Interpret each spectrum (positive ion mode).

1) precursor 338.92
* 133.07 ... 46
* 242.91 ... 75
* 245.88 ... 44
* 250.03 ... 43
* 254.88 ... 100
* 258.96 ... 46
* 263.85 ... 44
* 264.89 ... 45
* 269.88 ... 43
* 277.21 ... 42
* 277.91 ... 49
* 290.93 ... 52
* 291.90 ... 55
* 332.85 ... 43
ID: Reads as inorganic or metal-containing ion. Estimated probability 0.65. Eluted at 270 s.

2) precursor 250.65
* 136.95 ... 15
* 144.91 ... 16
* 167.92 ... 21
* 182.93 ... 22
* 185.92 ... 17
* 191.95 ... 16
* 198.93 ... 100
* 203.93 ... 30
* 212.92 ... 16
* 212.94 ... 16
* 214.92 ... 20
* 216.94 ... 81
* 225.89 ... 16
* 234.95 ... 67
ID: Reads as inorganic or metal-containing ion. Estimated probability 0.65. Eluted at 271 s.

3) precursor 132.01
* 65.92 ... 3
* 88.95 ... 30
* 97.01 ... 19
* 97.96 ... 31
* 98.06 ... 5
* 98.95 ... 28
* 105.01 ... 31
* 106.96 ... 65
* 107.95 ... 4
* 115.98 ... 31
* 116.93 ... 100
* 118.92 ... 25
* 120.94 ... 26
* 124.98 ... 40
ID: Reads as inorganic or metal-containing ion. Estimated probability 0.65. Eluted at 272 s.

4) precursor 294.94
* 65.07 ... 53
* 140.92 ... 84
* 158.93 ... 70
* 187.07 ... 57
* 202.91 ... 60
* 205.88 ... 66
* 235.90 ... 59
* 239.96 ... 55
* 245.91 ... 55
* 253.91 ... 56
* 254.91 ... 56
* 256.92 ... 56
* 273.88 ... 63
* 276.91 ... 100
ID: Reads as inorganic or metal-containing ion. Estimated probability 0.65. Eluted at 275 s.

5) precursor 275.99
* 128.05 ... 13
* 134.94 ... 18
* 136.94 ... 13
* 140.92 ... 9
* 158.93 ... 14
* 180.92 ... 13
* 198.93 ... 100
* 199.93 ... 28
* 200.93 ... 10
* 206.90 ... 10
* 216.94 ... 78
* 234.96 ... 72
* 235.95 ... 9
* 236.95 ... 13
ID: Reads as inorganic or metal-containing ion. Estimated probability 0.65. Eluted at 276 s.

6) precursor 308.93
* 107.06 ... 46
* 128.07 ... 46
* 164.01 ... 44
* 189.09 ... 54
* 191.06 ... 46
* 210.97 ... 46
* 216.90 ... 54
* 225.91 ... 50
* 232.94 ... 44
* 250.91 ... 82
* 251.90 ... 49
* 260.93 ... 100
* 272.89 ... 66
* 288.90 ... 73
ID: Reads as inorganic or metal-containing ion. Estimated probability 0.65. Eluted at 277 s.

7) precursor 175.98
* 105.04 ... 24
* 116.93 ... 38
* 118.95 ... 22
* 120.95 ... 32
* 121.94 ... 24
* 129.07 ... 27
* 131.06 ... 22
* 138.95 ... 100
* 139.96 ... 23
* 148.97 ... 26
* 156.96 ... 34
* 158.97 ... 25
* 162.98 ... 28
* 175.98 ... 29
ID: Reads as inorganic or metal-containing ion. Estimated probability 0.65. Eluted at 280 s.

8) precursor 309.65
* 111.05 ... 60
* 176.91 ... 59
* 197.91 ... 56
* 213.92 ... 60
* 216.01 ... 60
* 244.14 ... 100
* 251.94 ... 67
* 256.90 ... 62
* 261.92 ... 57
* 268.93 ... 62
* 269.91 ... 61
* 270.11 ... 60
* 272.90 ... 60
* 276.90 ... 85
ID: Reads as inorganic or metal-containing ion. Estimated probability 0.65. Eluted at 290 s.

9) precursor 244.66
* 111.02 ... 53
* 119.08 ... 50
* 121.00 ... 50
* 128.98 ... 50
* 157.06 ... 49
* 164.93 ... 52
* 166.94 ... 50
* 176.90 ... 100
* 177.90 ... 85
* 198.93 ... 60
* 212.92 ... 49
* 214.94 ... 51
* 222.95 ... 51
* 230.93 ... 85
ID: Reads as inorganic or metal-containing ion. Estimated probability 0.65. Eluted at 291 s.

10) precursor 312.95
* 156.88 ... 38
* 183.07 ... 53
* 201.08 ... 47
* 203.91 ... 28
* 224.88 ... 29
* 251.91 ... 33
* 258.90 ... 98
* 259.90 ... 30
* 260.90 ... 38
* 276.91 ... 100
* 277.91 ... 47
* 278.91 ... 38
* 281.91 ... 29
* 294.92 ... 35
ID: Reads as inorganic or metal-containing ion. Estimated probability 0.65. Eluted at 295 s.

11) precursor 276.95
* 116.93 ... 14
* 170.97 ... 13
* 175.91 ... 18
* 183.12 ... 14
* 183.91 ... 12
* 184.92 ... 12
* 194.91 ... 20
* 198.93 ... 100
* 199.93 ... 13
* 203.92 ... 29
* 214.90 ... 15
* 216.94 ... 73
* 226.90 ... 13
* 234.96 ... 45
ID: Reads as inorganic or metal-containing ion. Estimated probability 0.65. Eluted at 299 s.

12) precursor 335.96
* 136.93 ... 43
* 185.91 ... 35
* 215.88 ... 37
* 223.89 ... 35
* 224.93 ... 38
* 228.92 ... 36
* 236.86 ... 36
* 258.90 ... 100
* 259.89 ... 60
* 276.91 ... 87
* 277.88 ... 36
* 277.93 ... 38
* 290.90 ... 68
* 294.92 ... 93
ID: Reads as inorganic or metal-containing ion. Estimated probability 0.65. Eluted at 301 s.

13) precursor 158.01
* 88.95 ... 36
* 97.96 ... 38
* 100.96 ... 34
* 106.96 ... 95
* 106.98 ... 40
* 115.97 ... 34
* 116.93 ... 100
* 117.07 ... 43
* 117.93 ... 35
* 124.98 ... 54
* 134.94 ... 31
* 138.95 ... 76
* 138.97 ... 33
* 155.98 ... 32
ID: Reads as inorganic or metal-containing ion. Estimated probability 0.65. Eluted at 395 s.

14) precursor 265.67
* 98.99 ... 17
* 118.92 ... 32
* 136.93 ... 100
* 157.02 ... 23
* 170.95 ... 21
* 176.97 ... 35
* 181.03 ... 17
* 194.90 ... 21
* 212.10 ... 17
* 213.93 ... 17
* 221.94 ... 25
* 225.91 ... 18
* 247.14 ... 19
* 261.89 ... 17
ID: Reads as inorganic or metal-containing ion. Estimated probability 0.65. Eluted at 429 s.

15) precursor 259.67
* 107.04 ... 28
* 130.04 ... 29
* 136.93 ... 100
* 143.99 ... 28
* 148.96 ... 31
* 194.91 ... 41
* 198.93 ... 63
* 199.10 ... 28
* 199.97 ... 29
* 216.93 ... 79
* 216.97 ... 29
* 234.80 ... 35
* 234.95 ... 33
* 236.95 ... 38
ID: Reads as inorganic or metal-containing ion. Estimated probability 0.65. Eluted at 443 s.

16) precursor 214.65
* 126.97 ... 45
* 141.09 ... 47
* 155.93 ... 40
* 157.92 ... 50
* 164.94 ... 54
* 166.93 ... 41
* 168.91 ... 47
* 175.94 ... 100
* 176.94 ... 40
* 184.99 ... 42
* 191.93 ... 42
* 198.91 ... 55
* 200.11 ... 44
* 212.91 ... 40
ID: Reads as inorganic or metal-containing ion. Estimated probability 0.65. Eluted at 461 s.

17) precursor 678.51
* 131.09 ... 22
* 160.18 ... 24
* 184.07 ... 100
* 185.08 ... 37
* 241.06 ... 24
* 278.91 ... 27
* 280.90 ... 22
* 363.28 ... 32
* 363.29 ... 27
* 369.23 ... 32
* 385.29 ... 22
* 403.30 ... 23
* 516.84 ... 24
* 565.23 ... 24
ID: A weak lead: PC 28:0, C36H72NO8P, [M+H]+. Estimated probability 0.65. Eluted at 479 s.

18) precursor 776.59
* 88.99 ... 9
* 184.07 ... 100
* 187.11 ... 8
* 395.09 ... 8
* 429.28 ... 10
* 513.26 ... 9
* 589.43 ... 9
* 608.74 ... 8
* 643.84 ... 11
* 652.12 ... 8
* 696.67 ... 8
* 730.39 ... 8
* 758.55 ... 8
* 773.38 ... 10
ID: A weak lead: PC 34:1;O, C42H82NO9P, [M+H]+. Estimated probability 0.58. Eluted at 497 s.

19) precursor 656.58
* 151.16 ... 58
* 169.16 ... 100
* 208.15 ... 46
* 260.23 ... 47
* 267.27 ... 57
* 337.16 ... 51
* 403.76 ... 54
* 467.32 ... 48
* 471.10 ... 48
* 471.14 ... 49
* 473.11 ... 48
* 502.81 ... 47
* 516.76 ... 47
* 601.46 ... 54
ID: Best ion formula, uncertain: C39H78NO6+. Eluted at 525 s.

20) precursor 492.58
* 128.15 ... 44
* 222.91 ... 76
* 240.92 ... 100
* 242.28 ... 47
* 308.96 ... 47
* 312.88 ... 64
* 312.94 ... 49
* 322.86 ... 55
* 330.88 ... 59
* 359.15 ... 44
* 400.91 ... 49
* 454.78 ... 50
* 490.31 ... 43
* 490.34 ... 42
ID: Reads as inorganic or metal-containing ion. Estimated probability 0.65. Eluted at 603 s.

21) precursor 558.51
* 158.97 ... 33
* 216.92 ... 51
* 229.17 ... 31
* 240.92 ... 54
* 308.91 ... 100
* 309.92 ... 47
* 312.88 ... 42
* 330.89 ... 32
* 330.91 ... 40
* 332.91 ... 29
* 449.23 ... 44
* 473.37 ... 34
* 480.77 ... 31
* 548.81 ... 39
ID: Reads as inorganic or metal-containing ion. Estimated probability 0.65. Eluted at 638 s.

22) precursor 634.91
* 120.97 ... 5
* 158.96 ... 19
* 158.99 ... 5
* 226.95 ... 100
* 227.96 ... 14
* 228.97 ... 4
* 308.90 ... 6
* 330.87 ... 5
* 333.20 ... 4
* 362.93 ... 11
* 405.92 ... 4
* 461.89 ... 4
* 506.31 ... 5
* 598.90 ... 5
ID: Reads as inorganic or metal-containing ion. Estimated probability 0.65. Eluted at 647 s.

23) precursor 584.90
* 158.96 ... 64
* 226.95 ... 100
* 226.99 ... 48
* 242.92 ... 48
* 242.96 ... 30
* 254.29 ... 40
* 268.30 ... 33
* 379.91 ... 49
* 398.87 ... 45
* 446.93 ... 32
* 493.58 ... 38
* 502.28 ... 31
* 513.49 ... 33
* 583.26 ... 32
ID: Reads as inorganic or metal-containing ion. Estimated probability 0.65. Eluted at 649 s.

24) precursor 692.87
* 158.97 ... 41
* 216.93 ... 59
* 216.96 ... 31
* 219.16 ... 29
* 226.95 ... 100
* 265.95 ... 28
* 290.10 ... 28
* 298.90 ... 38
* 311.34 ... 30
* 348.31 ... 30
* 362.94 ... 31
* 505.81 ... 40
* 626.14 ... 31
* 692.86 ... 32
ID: Reads as inorganic or metal-containing ion. Estimated probability 0.65. Eluted at 659 s.

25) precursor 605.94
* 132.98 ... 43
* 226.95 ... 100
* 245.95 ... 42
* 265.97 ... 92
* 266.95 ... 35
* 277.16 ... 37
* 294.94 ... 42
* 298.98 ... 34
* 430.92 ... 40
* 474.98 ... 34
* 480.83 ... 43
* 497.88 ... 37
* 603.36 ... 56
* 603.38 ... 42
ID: Reads as inorganic or metal-containing ion. Estimated probability 0.65. Eluted at 668 s.

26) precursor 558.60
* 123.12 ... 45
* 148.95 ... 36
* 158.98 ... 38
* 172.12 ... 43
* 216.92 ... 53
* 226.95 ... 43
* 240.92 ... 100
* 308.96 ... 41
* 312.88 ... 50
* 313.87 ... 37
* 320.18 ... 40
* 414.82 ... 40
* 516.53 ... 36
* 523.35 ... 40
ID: Reads as inorganic or metal-containing ion. Estimated probability 0.65. Eluted at 670 s.

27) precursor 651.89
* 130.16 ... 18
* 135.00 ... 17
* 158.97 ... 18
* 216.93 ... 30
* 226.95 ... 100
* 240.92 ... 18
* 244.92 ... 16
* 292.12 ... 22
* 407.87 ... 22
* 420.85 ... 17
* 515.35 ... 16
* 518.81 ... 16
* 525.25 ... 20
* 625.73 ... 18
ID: Reads as inorganic or metal-containing ion. Estimated probability 0.65. Eluted at 672 s.

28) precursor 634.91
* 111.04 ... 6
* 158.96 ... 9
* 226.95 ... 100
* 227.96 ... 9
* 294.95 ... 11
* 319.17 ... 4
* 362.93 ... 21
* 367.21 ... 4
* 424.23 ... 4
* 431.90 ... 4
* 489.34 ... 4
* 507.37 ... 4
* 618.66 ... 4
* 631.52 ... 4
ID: Reads as inorganic or metal-containing ion. Estimated probability 0.65. Eluted at 678 s.

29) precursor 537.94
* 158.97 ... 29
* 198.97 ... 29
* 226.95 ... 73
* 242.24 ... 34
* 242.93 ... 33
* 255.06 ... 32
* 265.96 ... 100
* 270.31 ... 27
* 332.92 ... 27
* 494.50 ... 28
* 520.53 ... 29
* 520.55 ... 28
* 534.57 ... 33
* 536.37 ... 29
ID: Reads as inorganic or metal-containing ion. Estimated probability 0.65. Eluted at 690 s.

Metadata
The study covers: Acropora yongei, Pocillopora damicornis, Bryopsis, Halimeda
Mass spectrometer: maXis
Method: maXis instrument
Data set: coral-algae laboratory interaction experiments
